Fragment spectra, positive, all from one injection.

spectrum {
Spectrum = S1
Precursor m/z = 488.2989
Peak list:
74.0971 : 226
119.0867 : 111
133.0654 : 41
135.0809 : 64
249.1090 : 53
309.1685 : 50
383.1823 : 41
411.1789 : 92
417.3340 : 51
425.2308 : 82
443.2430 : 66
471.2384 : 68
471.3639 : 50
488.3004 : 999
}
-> Small ions: 135.0809 C9H11O+, 74.0971 C4H12N+. No confident formula. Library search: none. tR 1.0 min.

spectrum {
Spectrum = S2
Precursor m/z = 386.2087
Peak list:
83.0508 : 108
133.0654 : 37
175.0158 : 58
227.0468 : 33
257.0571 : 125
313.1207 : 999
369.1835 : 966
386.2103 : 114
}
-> Ion formula probably C19H33NO5P+. Confidence 0.57. tR 0.8 min.
Peak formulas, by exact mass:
m/z 175.0158 C6H8O4P+
m/z 257.0571 C11H14O5P+ (loss of C8H19N)
m/z 313.1207 C15H22O5P+ (loss of C4H11N)
m/z 369.1835 C19H30O5P+ (loss of NH3)
m/z 386.2103 precursor

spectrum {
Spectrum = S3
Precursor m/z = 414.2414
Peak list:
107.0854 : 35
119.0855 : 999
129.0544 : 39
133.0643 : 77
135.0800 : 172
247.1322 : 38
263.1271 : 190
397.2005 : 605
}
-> Small ions: 119.0855 C9H11+. Tentative formulas, best first: C20H36N3O4S+ (score 0.11, explains 91%). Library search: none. tR 0.9 min.

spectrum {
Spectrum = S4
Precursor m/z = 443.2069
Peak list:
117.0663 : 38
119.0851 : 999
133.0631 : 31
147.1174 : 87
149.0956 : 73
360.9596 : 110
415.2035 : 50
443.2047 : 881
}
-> Small ions: 147.1174 C11H15+, 119.0851 C9H11+. No confident formula. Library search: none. tR 0.8 min.

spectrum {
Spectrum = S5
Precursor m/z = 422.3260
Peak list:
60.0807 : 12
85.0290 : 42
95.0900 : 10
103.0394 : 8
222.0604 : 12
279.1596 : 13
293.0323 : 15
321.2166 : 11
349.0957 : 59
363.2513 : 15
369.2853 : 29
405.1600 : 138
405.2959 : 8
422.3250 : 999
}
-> Ion formula probably C25H44NO4+. A better scan would help confirm this. tR 1.1 min.

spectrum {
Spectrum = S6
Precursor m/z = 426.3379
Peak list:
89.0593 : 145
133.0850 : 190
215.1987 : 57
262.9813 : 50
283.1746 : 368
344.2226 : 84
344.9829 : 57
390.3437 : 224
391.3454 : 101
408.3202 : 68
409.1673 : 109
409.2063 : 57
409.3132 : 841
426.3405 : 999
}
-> Small ions: 89.0593 C4H9O2+. No confident formula. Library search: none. tR 0.9 min.

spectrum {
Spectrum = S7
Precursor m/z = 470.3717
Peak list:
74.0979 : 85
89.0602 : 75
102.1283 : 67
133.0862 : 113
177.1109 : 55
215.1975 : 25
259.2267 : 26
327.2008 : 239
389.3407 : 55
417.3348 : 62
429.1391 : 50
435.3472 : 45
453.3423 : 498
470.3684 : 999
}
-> Ion formula probably C23H52NO8+. The call may need more than this one scan. Confidence 0.65. tR 0.9 min.
Ranked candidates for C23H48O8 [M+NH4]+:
21% CCOCC(C)OCC(C)OCC(C)OCC(C)OCC(C)OCC(C)OCC(C)O
6% CCOC(C)COC(C)COC(C)COC(C)COC(C)COC(C)COC(C)CO
3% CC(C)OCC(C)OCC(C)OCC(C)OCC(C)OCC(C)OCC(C)OCCO (in silico)
70% other
Peak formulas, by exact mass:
m/z 89.0602 C4H9O2+
m/z 133.0862 C6H13O3+
m/z 177.1109 C8H17O4+
m/z 327.2008 C14H31O8+ (loss of C9H21N)
m/z 453.3423 C23H49O8+ (loss of NH3)
m/z 470.3684 precursor

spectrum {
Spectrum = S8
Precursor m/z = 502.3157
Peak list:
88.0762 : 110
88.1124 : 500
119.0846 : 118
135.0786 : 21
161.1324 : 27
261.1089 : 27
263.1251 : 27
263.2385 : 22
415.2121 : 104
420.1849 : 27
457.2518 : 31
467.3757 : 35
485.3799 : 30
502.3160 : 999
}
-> Small ions: 161.1324 C12H17+, 119.0846 C9H11+, 88.1124 C5H14N+, 88.0762 C4H10NO+. No confident formula. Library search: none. tR 1.1 min.

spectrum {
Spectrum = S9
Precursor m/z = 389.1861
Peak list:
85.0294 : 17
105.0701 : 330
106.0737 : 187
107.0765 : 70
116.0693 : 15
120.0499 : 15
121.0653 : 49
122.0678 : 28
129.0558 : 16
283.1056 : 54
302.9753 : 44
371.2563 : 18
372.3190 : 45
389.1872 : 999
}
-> Small ions: 121.0653 C8H9O+, 105.0701 C8H9+. No confident formula. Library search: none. tR 0.5 min.

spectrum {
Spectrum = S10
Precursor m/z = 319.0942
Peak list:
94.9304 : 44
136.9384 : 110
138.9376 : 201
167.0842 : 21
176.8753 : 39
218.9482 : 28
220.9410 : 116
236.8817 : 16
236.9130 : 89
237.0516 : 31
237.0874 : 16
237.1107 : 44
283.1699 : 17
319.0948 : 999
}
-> Ion formula C15H20KO5+; adduct and structure open. Another ion of the same compound would help confirm this. tR 0.5 min.

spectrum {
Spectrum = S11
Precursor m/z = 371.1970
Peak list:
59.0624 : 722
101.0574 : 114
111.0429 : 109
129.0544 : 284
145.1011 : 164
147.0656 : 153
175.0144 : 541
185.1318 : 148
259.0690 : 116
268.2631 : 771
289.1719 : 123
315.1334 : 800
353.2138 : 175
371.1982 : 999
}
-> Mass differences fit C4H8 to 315.1334. Small ions: 145.1011 C11H13+. No confident formula. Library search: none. tR 1.1 min.

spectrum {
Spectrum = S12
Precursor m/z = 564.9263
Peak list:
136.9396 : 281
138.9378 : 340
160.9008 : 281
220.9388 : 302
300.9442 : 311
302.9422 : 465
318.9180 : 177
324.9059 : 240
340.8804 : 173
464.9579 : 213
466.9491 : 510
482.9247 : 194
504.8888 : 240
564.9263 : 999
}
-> Likely inorganic or metal-containing ion. Confidence 0.80. tR 0.5 min.

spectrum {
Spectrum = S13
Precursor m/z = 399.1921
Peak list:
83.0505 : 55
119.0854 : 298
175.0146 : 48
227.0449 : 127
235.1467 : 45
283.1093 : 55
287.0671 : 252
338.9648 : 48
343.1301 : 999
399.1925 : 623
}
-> Mass differences fit C4H8 to 343.1301. Small ions: 119.0854 C9H11+. Tentative formulas, best first: C22H27N2O5+ (score 0.45, explains 70%). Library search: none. tR 1.0 min.

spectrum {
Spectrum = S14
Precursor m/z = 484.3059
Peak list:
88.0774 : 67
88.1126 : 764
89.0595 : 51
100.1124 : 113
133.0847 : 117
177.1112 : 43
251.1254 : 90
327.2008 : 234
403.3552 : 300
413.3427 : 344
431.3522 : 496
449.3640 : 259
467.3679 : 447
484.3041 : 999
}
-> Small ions: 100.1124 C6H14N+, 89.0595 C4H9O2+, 88.1126 C5H14N+. No confident formula. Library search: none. tR 1.0 min.

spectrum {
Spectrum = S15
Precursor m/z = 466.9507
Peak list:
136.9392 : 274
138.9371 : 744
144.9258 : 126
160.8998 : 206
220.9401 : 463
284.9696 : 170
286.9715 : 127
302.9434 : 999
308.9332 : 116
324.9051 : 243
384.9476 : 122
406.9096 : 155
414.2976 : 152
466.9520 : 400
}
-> Likely inorganic or metal-containing ion. Confidence 0.80. tR 0.5 min.

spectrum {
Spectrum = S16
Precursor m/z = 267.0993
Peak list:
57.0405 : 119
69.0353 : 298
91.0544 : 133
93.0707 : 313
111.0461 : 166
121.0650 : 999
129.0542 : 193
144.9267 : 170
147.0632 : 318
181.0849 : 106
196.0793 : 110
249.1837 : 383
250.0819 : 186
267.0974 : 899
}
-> Small ions: 121.0650 C8H9O+, 93.0707 C7H9+, 91.0544 C7H7+. No confident formula. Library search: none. tR 0.5 min.

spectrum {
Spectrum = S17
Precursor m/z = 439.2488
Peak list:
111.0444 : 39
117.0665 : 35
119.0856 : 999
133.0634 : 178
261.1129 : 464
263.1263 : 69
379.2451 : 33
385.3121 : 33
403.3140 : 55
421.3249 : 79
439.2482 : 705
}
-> Ion formula probably C27H35O5+. Confidence 0.57. tR 1.0 min.
Peak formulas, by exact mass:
m/z 119.0856 C9H11+
m/z 261.1129 C15H17O4+ (loss of C12H18O)
m/z 263.1263 C15H19O4+ (loss of C12H16O)
m/z 439.2482 precursor

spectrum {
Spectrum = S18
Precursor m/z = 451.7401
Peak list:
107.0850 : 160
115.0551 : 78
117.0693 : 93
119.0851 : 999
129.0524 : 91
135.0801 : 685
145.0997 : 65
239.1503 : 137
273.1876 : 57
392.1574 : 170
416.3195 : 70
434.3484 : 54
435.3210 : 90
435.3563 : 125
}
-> Small ions: 119.0851 C9H11+, 117.0693 C9H9+, 115.0551 C9H7+, 107.0850 C8H11+. No confident formula. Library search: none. tR 0.6 min.

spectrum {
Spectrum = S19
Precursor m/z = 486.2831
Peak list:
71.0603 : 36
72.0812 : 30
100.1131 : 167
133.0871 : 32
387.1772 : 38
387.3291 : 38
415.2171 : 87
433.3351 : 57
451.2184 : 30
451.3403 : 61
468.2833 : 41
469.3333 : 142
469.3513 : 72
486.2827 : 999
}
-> Small ions: 72.0812 C4H10N+, 71.0603 C3H7N2+. No confident formula. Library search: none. tR 0.6 min.

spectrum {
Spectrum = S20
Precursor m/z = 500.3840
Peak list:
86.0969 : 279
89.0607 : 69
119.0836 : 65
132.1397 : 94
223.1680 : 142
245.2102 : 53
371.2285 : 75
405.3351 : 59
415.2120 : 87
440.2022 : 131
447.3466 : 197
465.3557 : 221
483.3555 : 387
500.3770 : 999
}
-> Mass differences fit NH3 to 483.3555. Small ions: 86.0969 C5H12N+. No confident formula. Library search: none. tR 0.8 min.

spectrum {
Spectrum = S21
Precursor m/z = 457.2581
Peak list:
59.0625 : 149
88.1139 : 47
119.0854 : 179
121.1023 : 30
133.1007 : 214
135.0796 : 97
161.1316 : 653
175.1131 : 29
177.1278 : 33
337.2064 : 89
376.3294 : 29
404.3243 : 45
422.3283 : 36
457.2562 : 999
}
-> Small ions: 161.1316 C12H17+, 133.1007 C10H13+, 119.0854 C9H11+. No confident formula. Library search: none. tR 0.9 min.

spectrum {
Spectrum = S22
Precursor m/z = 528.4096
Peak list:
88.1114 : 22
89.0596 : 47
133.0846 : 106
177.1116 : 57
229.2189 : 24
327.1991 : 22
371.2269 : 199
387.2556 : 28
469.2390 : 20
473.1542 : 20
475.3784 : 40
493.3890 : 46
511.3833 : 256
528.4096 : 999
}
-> [M+NH4]+ of C26H54O9; a weak lead is CCCCCCCCCCOCCOCCOCCOCCOCCOCCOCCOCCO or something close to it. A better scan would help confirm this. Confidence 0.53. tR 1.1 min.
Ranked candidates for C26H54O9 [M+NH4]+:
53% CCCCCCCCCCOCCOCCOCCOCCOCCOCCOCCOCCO
47% other
Peak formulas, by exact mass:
m/z 89.0596 C4H9O2+
m/z 177.1116 C8H17O4+
m/z 327.1991 C14H31O8+
m/z 371.2269 C16H35O9+ (loss of C10H23N)
m/z 511.3833 C26H55O9+ (loss of NH3)
m/z 528.4096 precursor

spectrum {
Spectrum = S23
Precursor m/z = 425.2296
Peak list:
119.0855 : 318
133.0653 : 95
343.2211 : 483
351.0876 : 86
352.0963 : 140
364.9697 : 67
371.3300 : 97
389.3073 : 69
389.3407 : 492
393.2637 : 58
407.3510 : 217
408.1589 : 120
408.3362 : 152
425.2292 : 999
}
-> Ion formula probably C24H34NaO5+. tR 1.0 min.

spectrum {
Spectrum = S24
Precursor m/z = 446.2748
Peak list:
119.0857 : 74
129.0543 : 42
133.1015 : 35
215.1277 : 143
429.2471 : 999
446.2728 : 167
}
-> Tentatively CC1(C)COC(=O)CCCCC(=O)OCC(C)(C)COC(=O)CCCCC(=O)OC1 (C22H36O8, [M+NH4]+). Confidence 0.68. tR 0.8 min.
Ranked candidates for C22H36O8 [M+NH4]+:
68% CC1(C)COC(=O)CCCCC(=O)OCC(C)(C)COC(=O)CCCCC(=O)OC1
32% other
Peak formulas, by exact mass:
m/z 119.0857 C9H11+
m/z 129.0543 C6H9O3+
m/z 215.1277 C11H19O4+
m/z 429.2471 C22H37O8+ (loss of NH3)
m/z 446.2728 precursor

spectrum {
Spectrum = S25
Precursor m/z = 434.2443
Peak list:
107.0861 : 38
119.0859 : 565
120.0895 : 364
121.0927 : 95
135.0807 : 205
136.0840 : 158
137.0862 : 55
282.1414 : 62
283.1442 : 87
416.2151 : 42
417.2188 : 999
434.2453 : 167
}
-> Ion formula probably C26H32N3O3+. A better scan would help confirm this. Confidence 0.76. tR 0.6 min.
Peak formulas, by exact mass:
m/z 119.0859 C9H11+
m/z 135.0807 C9H11O+
m/z 283.1442 C17H19N2O2+ (loss of C9H13NO)
m/z 417.2188 C26H29N2O3+ (loss of NH3)
m/z 434.2453 precursor

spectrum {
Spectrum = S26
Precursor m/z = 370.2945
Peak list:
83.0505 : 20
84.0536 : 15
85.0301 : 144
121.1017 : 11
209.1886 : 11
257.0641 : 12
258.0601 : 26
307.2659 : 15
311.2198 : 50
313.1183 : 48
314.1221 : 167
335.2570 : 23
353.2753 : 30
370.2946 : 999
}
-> Ion formula probably C21H40NO4+. The call may need more than this one scan. tR 0.8 min.

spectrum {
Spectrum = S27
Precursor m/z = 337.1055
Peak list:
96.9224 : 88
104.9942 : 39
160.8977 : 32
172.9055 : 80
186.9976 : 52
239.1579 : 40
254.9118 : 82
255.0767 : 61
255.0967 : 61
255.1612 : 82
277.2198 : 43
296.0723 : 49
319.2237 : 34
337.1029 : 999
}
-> Ion formula probably C18H18NaO5+. Another ion of the same compound would help confirm this. tR 0.5 min.

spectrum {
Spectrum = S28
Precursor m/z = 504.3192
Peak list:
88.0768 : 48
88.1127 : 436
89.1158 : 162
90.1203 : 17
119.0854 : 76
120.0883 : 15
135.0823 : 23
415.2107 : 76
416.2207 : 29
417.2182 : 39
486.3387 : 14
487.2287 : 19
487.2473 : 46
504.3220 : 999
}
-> Small ions: 119.0854 C9H11+, 88.1127 C5H14N+. No confident formula. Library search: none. tR 0.6 min.

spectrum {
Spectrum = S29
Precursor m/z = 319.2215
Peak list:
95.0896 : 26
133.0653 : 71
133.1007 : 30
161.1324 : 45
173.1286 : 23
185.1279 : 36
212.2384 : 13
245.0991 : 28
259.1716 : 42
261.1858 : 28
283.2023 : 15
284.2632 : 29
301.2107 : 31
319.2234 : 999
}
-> Mass differences fit H2O to 301.2107. Small ions: 161.1324 C12H17+, 133.1007 C10H13+. No confident formula. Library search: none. tR 0.9 min.

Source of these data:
Preparation in this study: Serum lipid extraction.
Run type: pooled QC
Method: LC-QTOF positive mode
Dataset: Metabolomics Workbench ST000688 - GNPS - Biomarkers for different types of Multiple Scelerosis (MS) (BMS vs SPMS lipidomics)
